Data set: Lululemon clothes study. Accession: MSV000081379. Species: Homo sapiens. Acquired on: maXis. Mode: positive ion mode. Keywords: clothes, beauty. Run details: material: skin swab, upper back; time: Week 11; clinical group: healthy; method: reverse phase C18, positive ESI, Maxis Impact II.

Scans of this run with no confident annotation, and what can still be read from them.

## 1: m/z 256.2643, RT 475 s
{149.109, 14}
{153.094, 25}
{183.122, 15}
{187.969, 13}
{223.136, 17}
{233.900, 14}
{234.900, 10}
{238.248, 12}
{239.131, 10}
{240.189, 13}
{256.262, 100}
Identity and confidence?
Best ion formula, uncertain: C16H34NO+. This scan alone may not settle the call. Much of the strong signal is not assigned to this ion.

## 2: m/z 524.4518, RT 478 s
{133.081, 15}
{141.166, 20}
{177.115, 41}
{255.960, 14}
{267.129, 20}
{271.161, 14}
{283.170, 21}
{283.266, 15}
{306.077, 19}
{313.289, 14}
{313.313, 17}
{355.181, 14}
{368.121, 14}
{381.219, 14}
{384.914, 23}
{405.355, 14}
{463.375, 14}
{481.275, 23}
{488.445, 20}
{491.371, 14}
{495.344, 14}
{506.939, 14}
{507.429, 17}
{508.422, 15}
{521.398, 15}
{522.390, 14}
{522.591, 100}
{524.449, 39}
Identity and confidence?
Best ion formula, uncertain: C28H62NO7+. Much of the strong signal is not assigned to this ion.

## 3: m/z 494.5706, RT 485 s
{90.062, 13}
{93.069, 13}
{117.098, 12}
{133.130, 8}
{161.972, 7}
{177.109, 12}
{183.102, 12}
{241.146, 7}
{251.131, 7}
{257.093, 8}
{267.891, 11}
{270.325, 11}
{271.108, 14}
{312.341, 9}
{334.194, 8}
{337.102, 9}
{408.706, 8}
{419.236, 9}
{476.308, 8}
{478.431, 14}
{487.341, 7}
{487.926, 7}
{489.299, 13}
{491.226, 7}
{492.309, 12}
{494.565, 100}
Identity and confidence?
Best ion formula, uncertain: C34H72N+. This scan alone may not settle the call.

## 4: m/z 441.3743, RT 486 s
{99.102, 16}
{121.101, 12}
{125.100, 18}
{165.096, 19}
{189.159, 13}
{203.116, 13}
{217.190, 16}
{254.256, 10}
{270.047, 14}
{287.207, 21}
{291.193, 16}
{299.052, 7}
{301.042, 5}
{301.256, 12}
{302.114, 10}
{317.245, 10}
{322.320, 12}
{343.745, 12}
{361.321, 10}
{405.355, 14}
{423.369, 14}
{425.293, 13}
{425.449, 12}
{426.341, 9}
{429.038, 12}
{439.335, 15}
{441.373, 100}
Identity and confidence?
Best ion formula, uncertain: C30H49O2+. Much of the strong signal is not assigned to this ion.

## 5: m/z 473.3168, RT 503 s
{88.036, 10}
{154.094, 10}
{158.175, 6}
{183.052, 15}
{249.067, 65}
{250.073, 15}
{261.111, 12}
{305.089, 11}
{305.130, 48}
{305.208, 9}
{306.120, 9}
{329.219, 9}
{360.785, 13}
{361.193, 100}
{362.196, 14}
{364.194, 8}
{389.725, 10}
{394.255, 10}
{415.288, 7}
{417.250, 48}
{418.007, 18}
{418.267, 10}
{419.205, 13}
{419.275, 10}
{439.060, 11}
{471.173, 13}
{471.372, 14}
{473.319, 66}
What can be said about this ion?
C29H46O3P+; most likely C29H45O3P as [M+H]+. No structure assigned. Likely class: Benzene and substituted derivatives. This scan alone may not settle the call.
Ranked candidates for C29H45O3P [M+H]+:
  0.22 CC(C)(C)c1ccc(OP(C)(=O)Oc2ccc(C(C)(C)C)cc2C(C)(C)C)c(C(C)(C)C)c1
  0.12 bis(2,4-ditert-butylphenyl) methyl phosphite, COP(Oc1ccc(C(C)(C)C)cc1C(C)(C)C)Oc1ccc(C(C)(C)C)cc1C(C)(C)C
  0.10 Cc1cc(C(C)(C)C)c(OP(O)Oc2ccc(C(C)(C)C)cc2C(C)(C)C)c(C(C)(C)C)c1
  0.56 not listed

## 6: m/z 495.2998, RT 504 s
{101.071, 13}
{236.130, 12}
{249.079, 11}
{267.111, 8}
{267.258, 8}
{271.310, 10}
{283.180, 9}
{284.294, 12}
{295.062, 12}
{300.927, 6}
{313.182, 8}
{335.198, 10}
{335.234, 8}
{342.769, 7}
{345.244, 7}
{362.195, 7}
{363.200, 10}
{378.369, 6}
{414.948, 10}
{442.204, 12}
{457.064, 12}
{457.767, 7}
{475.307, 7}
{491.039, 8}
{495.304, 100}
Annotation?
The ion is C29H45NaO3P+. This ion alone may not settle the call.

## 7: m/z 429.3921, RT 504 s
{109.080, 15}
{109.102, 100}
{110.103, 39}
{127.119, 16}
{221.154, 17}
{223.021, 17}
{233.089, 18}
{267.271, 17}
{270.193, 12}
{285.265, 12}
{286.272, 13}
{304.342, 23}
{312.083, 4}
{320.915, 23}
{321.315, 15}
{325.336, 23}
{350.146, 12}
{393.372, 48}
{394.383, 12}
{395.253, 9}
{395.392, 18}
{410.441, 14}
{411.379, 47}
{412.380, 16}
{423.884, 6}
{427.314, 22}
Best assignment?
Best ion formula, uncertain: C26H53O4+.

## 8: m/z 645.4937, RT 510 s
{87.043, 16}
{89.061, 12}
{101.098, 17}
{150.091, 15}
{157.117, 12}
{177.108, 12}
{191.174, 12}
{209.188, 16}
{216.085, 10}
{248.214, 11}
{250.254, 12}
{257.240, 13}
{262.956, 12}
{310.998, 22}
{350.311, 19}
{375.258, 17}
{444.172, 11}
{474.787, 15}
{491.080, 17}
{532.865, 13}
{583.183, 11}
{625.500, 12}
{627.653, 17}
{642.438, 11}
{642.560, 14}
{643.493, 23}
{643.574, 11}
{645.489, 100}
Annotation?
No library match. No confident formula. Fragments with one fitting formula: 89.061 C4H9O2+, 87.043 C4H7O2+. Commonly read as 89.061 (polyethylene glycol unit), though other structures fit.

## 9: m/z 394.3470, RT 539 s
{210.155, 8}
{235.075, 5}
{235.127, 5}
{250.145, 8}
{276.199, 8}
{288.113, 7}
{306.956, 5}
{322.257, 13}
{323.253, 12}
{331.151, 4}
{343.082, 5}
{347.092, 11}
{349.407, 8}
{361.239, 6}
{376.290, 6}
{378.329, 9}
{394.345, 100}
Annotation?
Best ion formula, uncertain: C28H44N+. This scan alone may not settle the call.

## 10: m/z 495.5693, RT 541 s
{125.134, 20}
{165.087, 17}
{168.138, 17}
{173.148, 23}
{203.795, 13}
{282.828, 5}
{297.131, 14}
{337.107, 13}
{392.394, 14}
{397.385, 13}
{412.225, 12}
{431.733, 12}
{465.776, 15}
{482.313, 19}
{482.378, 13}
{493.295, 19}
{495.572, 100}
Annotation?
Best ion formula, uncertain: C34H72N+. What was isolated is the M+1 isotope of that ion.

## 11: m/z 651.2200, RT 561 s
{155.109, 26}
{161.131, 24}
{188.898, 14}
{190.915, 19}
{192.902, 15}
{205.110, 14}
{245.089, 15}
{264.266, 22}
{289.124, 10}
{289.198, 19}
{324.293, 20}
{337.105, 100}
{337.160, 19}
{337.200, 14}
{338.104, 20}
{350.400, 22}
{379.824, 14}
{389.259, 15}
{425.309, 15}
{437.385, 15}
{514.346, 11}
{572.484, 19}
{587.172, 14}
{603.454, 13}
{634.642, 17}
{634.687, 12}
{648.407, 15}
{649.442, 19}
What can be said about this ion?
Best ion formula, uncertain: C36H36NaO10+. Much of the strong signal is not assigned to this ion.

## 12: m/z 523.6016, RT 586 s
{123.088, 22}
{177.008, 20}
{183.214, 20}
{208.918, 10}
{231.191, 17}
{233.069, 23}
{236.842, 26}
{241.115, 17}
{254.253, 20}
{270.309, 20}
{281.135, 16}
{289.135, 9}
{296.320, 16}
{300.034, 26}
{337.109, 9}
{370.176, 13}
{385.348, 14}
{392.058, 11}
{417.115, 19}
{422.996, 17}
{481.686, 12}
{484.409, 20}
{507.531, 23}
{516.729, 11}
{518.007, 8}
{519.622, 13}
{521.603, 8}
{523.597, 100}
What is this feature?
Best ion formula, uncertain: C36H76N+. What was isolated is the M+1 isotope of that ion.
